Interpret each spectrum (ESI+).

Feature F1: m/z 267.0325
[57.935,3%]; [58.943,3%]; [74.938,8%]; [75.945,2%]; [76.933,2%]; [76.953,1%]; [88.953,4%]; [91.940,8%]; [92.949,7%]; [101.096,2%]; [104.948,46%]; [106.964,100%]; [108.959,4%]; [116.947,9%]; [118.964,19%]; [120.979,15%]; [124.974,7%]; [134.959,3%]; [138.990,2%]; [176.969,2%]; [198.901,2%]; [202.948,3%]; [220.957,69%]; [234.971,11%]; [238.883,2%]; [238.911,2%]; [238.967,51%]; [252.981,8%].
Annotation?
Reads as inorganic or metal-containing ion. (p = 0.80) The spectrum may be mixed. RT 19.5 min. CE 32.

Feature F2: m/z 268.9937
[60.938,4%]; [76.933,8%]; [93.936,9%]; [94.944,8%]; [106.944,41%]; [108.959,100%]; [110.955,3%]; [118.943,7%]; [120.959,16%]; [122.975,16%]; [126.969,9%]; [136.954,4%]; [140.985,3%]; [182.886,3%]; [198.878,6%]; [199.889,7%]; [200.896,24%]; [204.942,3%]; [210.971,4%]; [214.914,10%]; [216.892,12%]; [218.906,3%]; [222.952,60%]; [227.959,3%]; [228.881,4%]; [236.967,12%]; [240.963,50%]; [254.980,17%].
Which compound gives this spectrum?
Reads as inorganic or metal-containing ion. (p = 0.80). RT 19.5 min. CE 32.

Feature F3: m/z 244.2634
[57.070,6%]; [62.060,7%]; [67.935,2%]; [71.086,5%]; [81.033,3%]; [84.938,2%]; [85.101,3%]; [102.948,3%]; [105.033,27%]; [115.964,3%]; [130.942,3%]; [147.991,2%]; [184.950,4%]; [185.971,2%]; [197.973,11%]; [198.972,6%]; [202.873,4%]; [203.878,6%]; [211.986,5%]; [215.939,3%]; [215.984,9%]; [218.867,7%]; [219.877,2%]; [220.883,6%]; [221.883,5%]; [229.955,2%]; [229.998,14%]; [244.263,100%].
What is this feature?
Ion C15H34NO+, likely [M+H]+ of C15H33NO; structure open. The spectrum may be mixed. RT 19.5 min. CE 32.

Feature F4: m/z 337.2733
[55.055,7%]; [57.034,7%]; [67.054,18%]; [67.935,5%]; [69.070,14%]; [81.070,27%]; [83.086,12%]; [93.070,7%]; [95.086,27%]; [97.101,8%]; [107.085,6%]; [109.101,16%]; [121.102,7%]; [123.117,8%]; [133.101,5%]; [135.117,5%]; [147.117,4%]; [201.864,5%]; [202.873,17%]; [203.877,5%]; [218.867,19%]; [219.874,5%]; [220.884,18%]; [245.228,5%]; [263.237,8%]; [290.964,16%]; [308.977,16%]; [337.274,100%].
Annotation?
Probably MG 18:2, C21H38O4, as [M+H-H2O]+. (p = 0.76) The spectrum may be mixed. RT 19.5 min. CE 32.
Annotated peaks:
337.274: C21H37O3+ precursor
263.237: C18H31O+ (C3H6O2 lost)
147.117: C11H15+
135.117: C10H15+
133.101: C10H13+
123.117: C9H15+
121.102: C9H13+
109.101: C8H13+
107.085: C8H11+
97.101: C7H13+
95.086: C7H11+
93.070: C7H9+
83.086: C6H11+
81.070: C6H9+
69.070: C5H9+
67.054: C5H7+
57.034: C3H5O+
55.055: C4H7+

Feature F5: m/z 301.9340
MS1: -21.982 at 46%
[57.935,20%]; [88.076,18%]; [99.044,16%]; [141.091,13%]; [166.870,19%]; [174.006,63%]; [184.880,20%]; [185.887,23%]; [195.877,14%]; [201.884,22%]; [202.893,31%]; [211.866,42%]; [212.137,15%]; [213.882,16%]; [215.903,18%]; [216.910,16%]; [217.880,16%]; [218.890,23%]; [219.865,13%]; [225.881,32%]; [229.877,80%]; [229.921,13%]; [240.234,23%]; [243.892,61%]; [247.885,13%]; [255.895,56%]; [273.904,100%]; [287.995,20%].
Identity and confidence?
Reads as inorganic or metal-containing ion. (p = 0.80). RT 19.5 min. CE 32.

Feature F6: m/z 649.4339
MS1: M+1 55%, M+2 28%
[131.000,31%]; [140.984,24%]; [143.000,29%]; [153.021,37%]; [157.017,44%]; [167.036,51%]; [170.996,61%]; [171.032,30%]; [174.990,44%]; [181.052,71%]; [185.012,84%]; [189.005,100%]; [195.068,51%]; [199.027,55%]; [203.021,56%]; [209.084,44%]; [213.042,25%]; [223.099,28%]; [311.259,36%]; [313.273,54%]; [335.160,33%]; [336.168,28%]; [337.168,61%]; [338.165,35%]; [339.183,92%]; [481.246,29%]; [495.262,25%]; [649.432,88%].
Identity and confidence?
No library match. Formula: undetermined. RT 19.5 min. CE 32.

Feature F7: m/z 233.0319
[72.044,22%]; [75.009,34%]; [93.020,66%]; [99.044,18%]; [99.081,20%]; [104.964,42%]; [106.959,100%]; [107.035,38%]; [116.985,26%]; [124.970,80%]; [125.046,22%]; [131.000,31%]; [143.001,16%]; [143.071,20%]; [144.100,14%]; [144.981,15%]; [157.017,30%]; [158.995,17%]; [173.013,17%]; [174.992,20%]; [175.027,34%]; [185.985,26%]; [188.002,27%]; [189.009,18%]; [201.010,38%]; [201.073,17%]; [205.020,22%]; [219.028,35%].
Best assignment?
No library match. Formula: undetermined. Fragments with one fitting formula: 107.035 C4H3N4+, 99.044 C5H7O2+, 72.044 C3H6NO+. The spectrum may be mixed. RT 19.5 min. CE 32.

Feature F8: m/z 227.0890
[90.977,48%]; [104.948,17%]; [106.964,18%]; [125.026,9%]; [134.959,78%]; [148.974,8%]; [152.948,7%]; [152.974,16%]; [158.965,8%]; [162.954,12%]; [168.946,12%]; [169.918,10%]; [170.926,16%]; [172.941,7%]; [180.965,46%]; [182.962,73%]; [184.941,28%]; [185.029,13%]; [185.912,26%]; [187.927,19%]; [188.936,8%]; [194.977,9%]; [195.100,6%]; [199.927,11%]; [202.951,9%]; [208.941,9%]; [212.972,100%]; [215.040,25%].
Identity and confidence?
Reads as inorganic or metal-containing ion. (p = 0.80) The spectrum may be mixed. RT 19.5 min. CE 32.

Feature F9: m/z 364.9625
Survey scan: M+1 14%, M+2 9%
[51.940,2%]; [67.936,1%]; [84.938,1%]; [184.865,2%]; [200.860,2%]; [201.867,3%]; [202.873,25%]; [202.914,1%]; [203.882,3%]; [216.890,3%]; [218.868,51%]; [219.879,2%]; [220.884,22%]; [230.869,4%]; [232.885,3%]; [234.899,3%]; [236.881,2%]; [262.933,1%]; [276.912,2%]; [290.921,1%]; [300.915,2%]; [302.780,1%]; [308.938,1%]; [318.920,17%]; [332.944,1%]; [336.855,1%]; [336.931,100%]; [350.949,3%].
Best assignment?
Reads as inorganic or metal-containing ion. (p = 0.80). RT 19.5 min. CE 32.

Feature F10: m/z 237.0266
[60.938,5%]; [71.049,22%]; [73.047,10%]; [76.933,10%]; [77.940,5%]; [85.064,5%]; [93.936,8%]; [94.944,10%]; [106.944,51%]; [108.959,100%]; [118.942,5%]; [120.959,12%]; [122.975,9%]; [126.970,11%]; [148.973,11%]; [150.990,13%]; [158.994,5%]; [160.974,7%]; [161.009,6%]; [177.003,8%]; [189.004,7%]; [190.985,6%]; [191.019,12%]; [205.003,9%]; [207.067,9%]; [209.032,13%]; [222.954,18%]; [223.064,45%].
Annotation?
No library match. Formula: undetermined. Fragments with one fitting formula: 71.049 C4H7O+. The spectrum may be mixed. RT 19.5 min. CE 32.

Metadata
Sample origin: Homo sapiens
MS platform: Thermo Q Exactive HF-X Orbitrap
Sample metadata: run type: standard; material: NIST SRM 1950 blood plasma; chromatography: Reversed phase; Acquity UPLC HSS T3 C18 (100 x 2.1mm, 1.8um)
Dataset: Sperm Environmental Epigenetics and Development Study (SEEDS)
